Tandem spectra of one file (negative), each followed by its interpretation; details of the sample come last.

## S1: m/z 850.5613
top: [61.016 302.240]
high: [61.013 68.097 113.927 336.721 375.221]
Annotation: Ion formula probably C47H81NO10P-. Elutes at 16.3 min.
Annotated peaks: 375.221 = C25H29NO2-•

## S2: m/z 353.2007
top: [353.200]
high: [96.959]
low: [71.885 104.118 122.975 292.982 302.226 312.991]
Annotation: Likely copper adduct ion: CuC16H36NO3-. Elutes at 16.9 min.

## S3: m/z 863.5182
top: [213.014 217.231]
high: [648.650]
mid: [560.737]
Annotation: Ion formula probably C47H75O14-. This scan alone may not settle the call. Much of the strong signal is not assigned to this ion. The spectrum may be mixed. Elutes at 17.0 min.

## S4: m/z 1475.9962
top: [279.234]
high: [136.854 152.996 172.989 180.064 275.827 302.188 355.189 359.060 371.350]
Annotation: Ion formula probably C83H145O17P2-. Elutes at 15.2 min.
Annotated peaks: 152.996 = C3H6O5P-; 279.234 = C18H31O2-; 355.189 = C15H32O7P-; 359.060 = C7H20O14P-

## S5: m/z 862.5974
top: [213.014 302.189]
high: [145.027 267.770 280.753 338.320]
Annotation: Ion formula probably C49H85NO9P-. The spectrum may be mixed. Elutes at 18.3 min.

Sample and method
Species: Mus musculus
Instrument: Thermo Q Exactive HF-X Orbitrap
Study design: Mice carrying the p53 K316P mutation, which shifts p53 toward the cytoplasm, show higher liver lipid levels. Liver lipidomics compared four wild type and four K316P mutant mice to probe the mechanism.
Method: reversed phase C18 lipidomics, positive/negative switching
Genotype: wild type
Material: liver
Extract: water/methanol/MTBE liquid-liquid partition
Strain: C57BL/6J
Dataset: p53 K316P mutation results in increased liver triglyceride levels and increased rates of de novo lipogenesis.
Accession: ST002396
